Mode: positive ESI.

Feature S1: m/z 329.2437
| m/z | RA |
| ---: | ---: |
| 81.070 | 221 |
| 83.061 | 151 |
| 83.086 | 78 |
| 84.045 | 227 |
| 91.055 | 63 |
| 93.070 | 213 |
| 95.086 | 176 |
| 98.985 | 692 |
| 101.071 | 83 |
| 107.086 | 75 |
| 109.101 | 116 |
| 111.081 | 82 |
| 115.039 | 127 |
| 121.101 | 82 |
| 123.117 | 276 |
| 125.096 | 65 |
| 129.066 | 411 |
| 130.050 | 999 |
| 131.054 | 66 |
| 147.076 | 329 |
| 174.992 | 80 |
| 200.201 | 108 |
Mass differences fit C5H7NO3 to 200.201. By mass alone: 147.076 C5H11N2O3+, 130.050 C5H8NO3+, 129.066 C5H9N2O2+, 125.096 C8H13O+, 123.117 C9H15+, 121.101 C9H13+, 115.039 C5H7O3+, 111.081 C7H11O+, 109.101 C8H13+, 107.086 C8H11+, 101.071 C4H9N2O+, 95.086 C7H11+, 93.070 C7H9+, 91.055 C7H7+, 84.045 C4H6NO+, 83.086 C6H11+, 83.061 C4H7N2+, 81.070 C6H9+. Possible markers: 84.045 (glutamate or glutamine fragment). Eluted at 4.7 min.

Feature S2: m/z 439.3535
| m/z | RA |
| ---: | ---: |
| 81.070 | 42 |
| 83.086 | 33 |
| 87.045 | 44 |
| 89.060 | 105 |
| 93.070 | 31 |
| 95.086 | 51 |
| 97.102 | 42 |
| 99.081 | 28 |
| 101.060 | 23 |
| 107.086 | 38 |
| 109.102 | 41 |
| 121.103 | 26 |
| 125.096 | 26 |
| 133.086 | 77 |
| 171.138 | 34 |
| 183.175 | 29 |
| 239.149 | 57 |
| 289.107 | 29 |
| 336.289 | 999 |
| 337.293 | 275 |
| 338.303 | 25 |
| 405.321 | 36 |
Formula candidates: C25H47N2O4+ 0.34. By mass alone: 95.086 C7H11+, 89.060 C4H9O2+. Eluted at 4.7 min.

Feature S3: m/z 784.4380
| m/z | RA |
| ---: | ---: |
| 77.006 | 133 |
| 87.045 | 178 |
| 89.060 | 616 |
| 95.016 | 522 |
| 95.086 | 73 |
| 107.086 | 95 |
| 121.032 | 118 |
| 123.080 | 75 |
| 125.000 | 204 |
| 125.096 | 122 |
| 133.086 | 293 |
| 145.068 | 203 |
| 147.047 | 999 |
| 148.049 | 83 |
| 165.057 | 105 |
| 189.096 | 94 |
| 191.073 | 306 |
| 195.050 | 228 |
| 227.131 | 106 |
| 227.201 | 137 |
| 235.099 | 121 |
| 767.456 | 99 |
By mass alone: 125.096 C8H13O+, 123.080 C8H11O+, 107.086 C8H11+, 95.086 C7H11+, 89.060 C4H9O2+, 87.045 C4H7O2+. Possible markers: 89.060 (polyethylene glycol unit). Eluted at 5.0 min.

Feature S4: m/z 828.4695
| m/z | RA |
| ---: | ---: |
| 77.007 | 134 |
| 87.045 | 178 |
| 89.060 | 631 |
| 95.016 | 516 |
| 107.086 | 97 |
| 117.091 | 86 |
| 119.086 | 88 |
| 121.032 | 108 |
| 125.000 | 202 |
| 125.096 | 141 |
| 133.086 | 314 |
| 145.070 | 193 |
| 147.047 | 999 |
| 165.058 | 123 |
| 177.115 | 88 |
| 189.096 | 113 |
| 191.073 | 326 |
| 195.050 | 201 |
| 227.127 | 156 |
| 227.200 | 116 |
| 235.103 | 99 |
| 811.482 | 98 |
By mass alone: 125.096 C8H13O+, 119.086 C9H11+, 117.091 C6H13O2+, 107.086 C8H11+, 89.060 C4H9O2+, 87.045 C4H7O2+. Possible markers: 89.060 (polyethylene glycol unit). Eluted at 5.0 min.

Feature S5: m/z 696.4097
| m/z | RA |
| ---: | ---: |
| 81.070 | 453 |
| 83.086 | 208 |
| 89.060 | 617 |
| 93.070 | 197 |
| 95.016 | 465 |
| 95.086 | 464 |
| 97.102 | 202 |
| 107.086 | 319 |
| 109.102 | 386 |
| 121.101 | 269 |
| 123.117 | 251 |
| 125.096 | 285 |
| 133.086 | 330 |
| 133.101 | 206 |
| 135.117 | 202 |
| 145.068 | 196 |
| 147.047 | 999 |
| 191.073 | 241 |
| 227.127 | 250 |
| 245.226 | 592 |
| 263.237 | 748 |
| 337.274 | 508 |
By mass alone: 135.117 C10H15+, 125.096 C8H13O+, 123.117 C9H15+, 121.101 C9H13+, 109.102 C8H13+, 107.086 C8H11+, 97.102 C7H13+, 95.086 C7H11+, 93.070 C7H9+, 89.060 C4H9O2+, 83.086 C6H11+, 81.070 C6H9+. Possible markers: 89.060 (polyethylene glycol unit). Eluted at 5.0 min.

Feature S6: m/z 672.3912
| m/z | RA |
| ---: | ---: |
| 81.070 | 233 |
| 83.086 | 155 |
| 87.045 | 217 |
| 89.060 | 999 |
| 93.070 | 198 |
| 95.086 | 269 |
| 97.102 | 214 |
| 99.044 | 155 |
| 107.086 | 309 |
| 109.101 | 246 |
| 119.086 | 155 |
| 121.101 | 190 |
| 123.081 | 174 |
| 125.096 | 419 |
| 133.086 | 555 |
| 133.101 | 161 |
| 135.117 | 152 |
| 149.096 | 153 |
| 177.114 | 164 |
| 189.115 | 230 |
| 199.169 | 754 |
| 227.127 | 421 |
By mass alone: 135.117 C10H15+, 125.096 C8H13O+, 123.081 C8H11O+, 121.101 C9H13+, 119.086 C9H11+, 109.101 C8H13+, 107.086 C8H11+, 99.044 C5H7O2+, 97.102 C7H13+, 95.086 C7H11+, 93.070 C7H9+, 89.060 C4H9O2+, 87.045 C4H7O2+, 83.086 C6H11+, 81.070 C6H9+. Possible markers: 89.060 (polyethylene glycol unit). Eluted at 5.0 min.

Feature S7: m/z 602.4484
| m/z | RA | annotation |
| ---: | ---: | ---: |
| 83.086 | 124 | C6H11+ |
| 85.102 | 130 | C6H13+ |
| 87.045 | 101 | C4H7O2+ |
| 89.060 | 999 | C4H9O2+ |
| 97.102 | 349 | C7H13+ |
| 107.086 | 134 | C8H11+ |
| 109.101 | 235 | C8H13+ |
| 125.096 | 579 | C8H13O+ |
| 133.086 | 634 |  |
| 153.091 | 108 | C9H13O2+ |
| 171.101 | 150 | C9H15O3+ |
| 173.117 | 78 | C9H17O3+ |
| 177.112 | 200 | C8H17O4+ |
| 189.112 | 563 | C9H17O4+ |
| 227.128 | 979 | C12H19O4+ |
| 245.138 | 96 | C12H21O5+ |
| 381.227 | 114 |  |
| 397.220 | 282 |  |
| 399.237 | 475 |  |
| 415.230 | 218 |  |
| 551.322 | 111 |  |
| 569.332 | 289 |  |
Best ion formula, uncertain: C29H64NO11+. Eluted at 5.0 min.
Candidates for C29H60O11 [M+NH4]+, with the chance of each: CCCCCCCCCOCCOCCOCCOCCOCCOCCOCCOCCOCCOCCO: 38% | something else: 62%

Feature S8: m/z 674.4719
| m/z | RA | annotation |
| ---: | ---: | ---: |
| 81.070 | 26 |  |
| 83.086 | 14 |  |
| 85.102 | 16 |  |
| 87.045 | 47 | C4H7O2+ |
| 89.060 | 231 | C4H9O2+ (piece *CCOCCO) |
| 93.070 | 14 |  |
| 95.086 | 31 |  |
| 97.101 | 19 |  |
| 101.060 | 16 |  |
| 107.086 | 24 |  |
| 109.101 | 22 |  |
| 121.101 | 15 |  |
| 125.096 | 31 |  |
| 133.086 | 143 |  |
| 149.096 | 12 |  |
| 177.112 | 43 | C8H17O4+ (piece *CCOCCOCCOCCO) |
| 189.112 | 23 |  |
| 199.169 | 999 | C12H23O2+ (piece *CCOC(=O)CCCCCCCCC) |
| 200.172 | 141 |  |
| 227.127 | 39 |  |
| 227.200 | 27 |  |
| 243.195 | 17 |  |
[M+NH4]+ of C32H64O13, probably CCCCCCCCCC(=O)OCCOCCOCCOCCOCCOCCOCCOCCOCCOCCOCCO. Eluted at 5.1 min.
Candidates for C32H64O13 [M+NH4]+, with the chance of each: CCCCCCCCCC(=O)OCCOCCOCCOCCOCCOCCOCCOCCOCCOCCOCCO: 73% | something else: 27%

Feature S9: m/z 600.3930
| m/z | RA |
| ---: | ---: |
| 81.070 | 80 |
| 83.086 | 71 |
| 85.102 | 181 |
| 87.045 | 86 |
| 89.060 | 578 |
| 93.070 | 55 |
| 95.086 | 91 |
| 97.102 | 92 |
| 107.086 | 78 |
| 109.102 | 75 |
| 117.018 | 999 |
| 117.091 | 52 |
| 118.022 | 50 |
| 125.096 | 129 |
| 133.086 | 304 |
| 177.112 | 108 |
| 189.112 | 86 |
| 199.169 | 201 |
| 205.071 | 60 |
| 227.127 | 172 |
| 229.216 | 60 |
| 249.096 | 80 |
Formula candidates: C32H58NO7S+ 0.10. By mass alone: 125.096 C8H13O+, 117.091 C6H13O2+, 117.018 C4H5O4+, 109.102 C8H13+, 107.086 C8H11+, 97.102 C7H13+, 95.086 C7H11+, 93.070 C7H9+, 89.060 C4H9O2+, 87.045 C4H7O2+, 85.102 C6H13+, 83.086 C6H11+, 81.070 C6H9+. Possible markers: 89.060 (polyethylene glycol unit). Eluted at 5.1 min.

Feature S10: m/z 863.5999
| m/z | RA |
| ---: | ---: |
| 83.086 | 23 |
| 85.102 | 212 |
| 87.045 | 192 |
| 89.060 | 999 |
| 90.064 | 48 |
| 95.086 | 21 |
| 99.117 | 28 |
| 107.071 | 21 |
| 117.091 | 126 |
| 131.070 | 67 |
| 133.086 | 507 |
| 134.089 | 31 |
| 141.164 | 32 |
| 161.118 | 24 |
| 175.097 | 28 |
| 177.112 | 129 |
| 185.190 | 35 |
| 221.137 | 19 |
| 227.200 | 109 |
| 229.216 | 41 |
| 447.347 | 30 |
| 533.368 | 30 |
By mass alone: 131.070 C6H11O3+, 117.091 C6H13O2+, 89.060 C4H9O2+, 87.045 C4H7O2+, 85.102 C6H13+. Possible markers: 89.060 (polyethylene glycol unit). Eluted at 5.2 min.

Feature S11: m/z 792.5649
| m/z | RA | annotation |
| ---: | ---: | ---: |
| 83.086 | 36 |  |
| 85.102 | 221 | C6H13+ |
| 87.045 | 159 | C4H7O2+ |
| 89.060 | 999 | C4H9O2+ |
| 90.063 | 45 |  |
| 97.102 | 25 |  |
| 99.117 | 25 |  |
| 107.071 | 25 |  |
| 117.091 | 103 | C6H13O2+ |
| 131.070 | 45 | C6H11O3+ |
| 133.086 | 518 |  |
| 134.089 | 40 |  |
| 141.164 | 32 |  |
| 161.117 | 27 |  |
| 175.097 | 29 |  |
| 177.112 | 172 | C8H17O4+ |
| 185.190 | 36 |  |
| 221.138 | 26 |  |
| 229.216 | 56 | C14H29O2+ |
| 273.242 | 36 |  |
| 447.346 | 25 |  |
| 792.573 | 21 | C38H82NO15+ (precursor) |
[M+NH4]+ of C38H78O15; a weak lead is CCCCCCCCCCOCCOCCOCCOCCOCCOCCOCCOCCOCCOCCOCCOCCOCCOCCO or something close to it. Eluted at 5.3 min.
Candidates for C38H78O15 [M+NH4]+, with the chance of each: CCCCCCCCCCOCCOCCOCCOCCOCCOCCOCCOCCOCCOCCOCCOCCOCCOCCO: 68% | something else: 32%

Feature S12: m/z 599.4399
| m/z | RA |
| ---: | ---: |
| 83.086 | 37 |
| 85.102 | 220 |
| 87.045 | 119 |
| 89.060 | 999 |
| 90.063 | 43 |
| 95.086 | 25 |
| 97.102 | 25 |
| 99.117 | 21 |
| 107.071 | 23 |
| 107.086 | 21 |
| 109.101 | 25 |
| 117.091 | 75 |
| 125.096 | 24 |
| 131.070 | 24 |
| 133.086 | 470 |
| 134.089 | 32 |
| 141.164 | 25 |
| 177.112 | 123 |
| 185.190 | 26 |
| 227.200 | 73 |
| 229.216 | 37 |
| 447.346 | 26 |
By mass alone: 117.091 C6H13O2+, 89.060 C4H9O2+, 87.045 C4H7O2+, 85.102 C6H13+. Possible markers: 89.060 (polyethylene glycol unit). Eluted at 5.3 min.

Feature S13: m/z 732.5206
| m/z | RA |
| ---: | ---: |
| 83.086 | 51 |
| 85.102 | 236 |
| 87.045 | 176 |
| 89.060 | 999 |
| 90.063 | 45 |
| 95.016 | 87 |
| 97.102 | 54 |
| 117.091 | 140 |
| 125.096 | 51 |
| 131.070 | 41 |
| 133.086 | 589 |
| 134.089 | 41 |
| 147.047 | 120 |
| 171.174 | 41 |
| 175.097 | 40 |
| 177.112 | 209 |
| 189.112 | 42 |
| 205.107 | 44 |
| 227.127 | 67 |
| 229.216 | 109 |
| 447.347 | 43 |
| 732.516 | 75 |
By mass alone: 125.096 C8H13O+, 117.091 C6H13O2+, 97.102 C7H13+, 89.060 C4H9O2+, 87.045 C4H7O2+, 85.102 C6H13+, 83.086 C6H11+. Possible markers: 89.060 (polyethylene glycol unit). Eluted at 5.4 min.

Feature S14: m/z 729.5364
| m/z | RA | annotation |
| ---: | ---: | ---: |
| 83.086 | 31 |  |
| 85.102 | 227 | C6H13+ |
| 87.045 | 166 | C4H7O2+ |
| 89.060 | 999 | C4H9O2+ |
| 90.063 | 44 |  |
| 95.086 | 31 |  |
| 97.102 | 37 |  |
| 99.117 | 33 |  |
| 111.117 | 24 |  |
| 113.132 | 23 |  |
| 117.091 | 108 | C6H13O2+ |
| 131.070 | 38 |  |
| 133.086 | 584 |  |
| 134.089 | 36 |  |
| 175.097 | 23 |  |
| 177.112 | 163 | C8H17O4+ |
| 183.211 | 24 |  |
| 221.138 | 24 |  |
| 227.128 | 22 |  |
| 227.200 | 35 |  |
| 447.347 | 37 |  |
| 649.450 | 25 |  |
Best ion formula, uncertain: C37H77O13+. Another ion of the same compound would help confirm this. Eluted at 5.5 min.

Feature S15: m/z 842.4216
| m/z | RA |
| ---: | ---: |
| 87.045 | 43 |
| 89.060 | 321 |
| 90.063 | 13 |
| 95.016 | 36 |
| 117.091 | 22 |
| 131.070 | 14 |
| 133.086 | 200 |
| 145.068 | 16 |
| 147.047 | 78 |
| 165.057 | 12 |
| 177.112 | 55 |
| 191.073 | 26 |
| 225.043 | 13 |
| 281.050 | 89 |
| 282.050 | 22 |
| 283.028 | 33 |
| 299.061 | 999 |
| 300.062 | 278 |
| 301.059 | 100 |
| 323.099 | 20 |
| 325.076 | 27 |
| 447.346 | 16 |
Likely siloxane background ion. Eluted at 5.5 min.

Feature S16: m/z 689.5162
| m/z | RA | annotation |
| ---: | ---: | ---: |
| 85.077 | 20 |  |
| 85.102 | 16 | C6H13+ |
| 87.045 | 12 | C4H7O2+ |
| 87.093 | 5 |  |
| 89.060 | 84 |  |
| 90.063 | 8 |  |
| 117.091 | 12 | C6H13O2+ |
| 133.086 | 46 |  |
| 147.047 | 7 |  |
| 177.112 | 13 |  |
| 571.418 | 15 | C30H60NaO8+ |
| 689.516 | 999 | C36H74NaO10+ (precursor) |
[M+Na]+ of C36H74O10; a weak lead is CCCCCCCCCCCCCCOCC(C)OCC(C)OCC(C)OCC(C)OCCOCCOCCOCCOCCO or something close to it. Another ion of the same compound would help confirm this. Eluted at 6.1 min.

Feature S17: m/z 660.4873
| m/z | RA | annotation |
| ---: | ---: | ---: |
| 80.055 | 26 |  |
| 83.086 | 26 |  |
| 85.077 | 25 |  |
| 85.102 | 190 | C6H13+ |
| 87.045 | 112 | C4H7O2+ |
| 89.060 | 999 | C4H9O2+ |
| 90.064 | 42 |  |
| 97.103 | 30 |  |
| 99.117 | 26 |  |
| 117.091 | 98 | C6H13O2+ |
| 131.072 | 41 |  |
| 133.086 | 533 |  |
| 134.091 | 40 |  |
| 141.166 | 25 |  |
| 161.117 | 23 |  |
| 177.112 | 181 | C8H17O4+ |
| 185.193 | 24 |  |
| 221.138 | 37 |  |
| 229.216 | 58 | C14H29O2+ |
| 273.247 | 30 |  |
| 447.347 | 33 |  |
| 643.460 | 35 |  |
[M+NH4]+ of C32H66O12; a weak lead is CCCCCCCCCCOCCOCCOCCOCCOCCOCCOCCOCCOCCOCCOCCO or something close to it. Eluted at 6.2 min.
Candidates for C32H66O12 [M+NH4]+, with the chance of each: CCCCCCCCCCOCCOCCOCCOCCOCCOCCOCCOCCOCCOCCOCCO: 29% | something else: 71%

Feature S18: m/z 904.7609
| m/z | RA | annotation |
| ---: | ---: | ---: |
| 79.055 | 450 | C6H7+ |
| 81.070 | 999 | C6H9+ |
| 83.086 | 374 | C6H11+ |
| 93.070 | 531 | C7H9+ |
| 95.086 | 979 | C7H11+ |
| 97.102 | 249 | C7H13+ |
| 105.070 | 229 | C8H9+ |
| 107.086 | 331 | C8H11+ |
| 109.101 | 490 | C8H13+ |
| 117.091 | 300 | C6H13O2+ |
| 119.086 | 204 | C9H11+ |
| 121.101 | 395 | C9H13+ |
| 123.117 | 255 | C9H15+ |
| 133.102 | 196 |  |
| 135.117 | 343 | C10H15+ |
| 147.119 | 200 |  |
| 149.132 | 245 | C11H17+ |
| 163.148 | 203 | C12H19+ |
| 261.221 | 320 | C18H29O+ |
| 277.215 | 243 |  |
| 575.503 | 575 |  |
| 576.505 | 300 |  |
Best ion formula, uncertain: C53H103NNaO8+. Another ion of the same compound would help confirm this. Eluted at 6.5 min.

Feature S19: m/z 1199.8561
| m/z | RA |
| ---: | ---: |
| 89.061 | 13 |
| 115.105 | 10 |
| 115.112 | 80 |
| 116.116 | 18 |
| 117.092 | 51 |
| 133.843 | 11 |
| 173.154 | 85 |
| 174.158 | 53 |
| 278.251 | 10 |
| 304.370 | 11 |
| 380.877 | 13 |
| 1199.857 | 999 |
By mass alone: 173.154 C10H21O2+, 117.092 C6H13O2+. Eluted at 6.5 min.

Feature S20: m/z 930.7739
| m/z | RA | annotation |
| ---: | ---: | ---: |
| 79.055 | 379 | C6H7+ |
| 81.070 | 957 | C6H9+ |
| 83.086 | 398 | C6H11+ |
| 89.060 | 228 |  |
| 91.056 | 258 |  |
| 93.070 | 571 | C7H9+ |
| 95.086 | 999 | C7H11+ |
| 97.102 | 253 | C7H13+ |
| 105.070 | 251 | C8H9+ |
| 107.086 | 386 | C8H11+ |
| 109.101 | 530 | C8H13+ |
| 119.087 | 209 |  |
| 121.101 | 467 | C9H13+ |
| 123.117 | 243 | C9H15+ |
| 133.101 | 234 |  |
| 135.117 | 385 | C10H15+ |
| 147.119 | 220 |  |
| 149.133 | 244 | C11H17+ |
| 261.221 | 261 | C18H29O+ |
| 277.216 | 310 | C18H29O2+ |
| 601.519 | 531 | C39H69O4+ |
| 602.521 | 222 |  |
Best ion formula, uncertain: C57H104NO8+. Eluted at 6.6 min.

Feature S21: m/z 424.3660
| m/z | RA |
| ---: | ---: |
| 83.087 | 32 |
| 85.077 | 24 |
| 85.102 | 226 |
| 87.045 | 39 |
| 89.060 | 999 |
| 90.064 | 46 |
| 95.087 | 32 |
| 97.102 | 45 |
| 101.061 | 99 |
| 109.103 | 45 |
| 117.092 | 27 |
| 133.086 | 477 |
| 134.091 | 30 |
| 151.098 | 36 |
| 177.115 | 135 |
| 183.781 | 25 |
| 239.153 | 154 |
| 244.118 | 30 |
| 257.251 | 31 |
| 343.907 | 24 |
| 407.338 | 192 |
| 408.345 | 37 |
By mass alone: 89.060 C4H9O2+, 85.102 C6H13+. Possible markers: 89.060 (polyethylene glycol unit). Eluted at 6.8 min.

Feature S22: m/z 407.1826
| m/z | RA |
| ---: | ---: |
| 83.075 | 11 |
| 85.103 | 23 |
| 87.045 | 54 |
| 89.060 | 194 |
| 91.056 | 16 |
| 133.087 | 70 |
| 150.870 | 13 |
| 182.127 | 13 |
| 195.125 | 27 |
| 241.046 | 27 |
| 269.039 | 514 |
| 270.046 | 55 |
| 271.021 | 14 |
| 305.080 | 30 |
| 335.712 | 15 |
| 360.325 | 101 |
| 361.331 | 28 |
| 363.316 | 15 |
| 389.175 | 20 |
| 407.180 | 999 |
Formula candidates: C20H27N2O7+ 0.21. By mass alone: 89.060 C4H9O2+. Possible markers: 89.060 (polyethylene glycol unit). Eluted at 7.1 min.

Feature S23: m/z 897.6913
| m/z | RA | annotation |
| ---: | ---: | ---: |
| 79.055 | 65 | C6H7+ |
| 81.070 | 115 | C6H9+ |
| 87.045 | 45 | C4H7O2+ |
| 89.061 | 44 |  |
| 93.070 | 94 | C7H9+ |
| 95.016 | 42 |  |
| 95.086 | 99 | C7H11+ |
| 107.087 | 67 |  |
| 109.103 | 47 |  |
| 115.077 | 35 |  |
| 117.091 | 91 | C6H13O2+ |
| 121.101 | 65 | C9H13+ |
| 133.087 | 33 |  |
| 135.119 | 42 |  |
| 147.047 | 48 |  |
| 173.154 | 42 | C10H21O2+ |
| 597.488 | 73 |  |
| 617.453 | 72 | C39H62NaO4+ |
| 618.465 | 30 |  |
| 619.469 | 142 | C39H64NaO4+ |
| 620.471 | 77 |  |
| 897.693 | 999 | C57H94NaO6+ (precursor) |
Likely formula C57H94O6 ([M+Na]+, ion C57H94NaO6+). Eluted at 7.3 min.

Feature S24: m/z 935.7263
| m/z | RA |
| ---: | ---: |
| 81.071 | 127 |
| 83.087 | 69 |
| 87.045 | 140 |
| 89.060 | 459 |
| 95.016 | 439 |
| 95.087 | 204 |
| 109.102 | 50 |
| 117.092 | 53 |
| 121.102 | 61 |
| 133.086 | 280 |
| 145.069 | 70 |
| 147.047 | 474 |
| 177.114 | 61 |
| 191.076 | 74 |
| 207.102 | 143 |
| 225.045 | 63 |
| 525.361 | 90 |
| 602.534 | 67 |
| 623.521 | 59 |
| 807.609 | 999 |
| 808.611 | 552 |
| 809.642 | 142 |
By mass alone: 117.092 C6H13O2+, 89.060 C4H9O2+. Possible markers: 89.060 (polyethylene glycol unit). Eluted at 7.7 min.

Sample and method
Source given for the study: environmental samples
Mass spectrometer: Q-Exactive
Preparation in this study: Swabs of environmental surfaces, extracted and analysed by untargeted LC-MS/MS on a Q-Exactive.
Material: environmental swab
Setting: human habitat
Study: MS Human Habitat Group 2
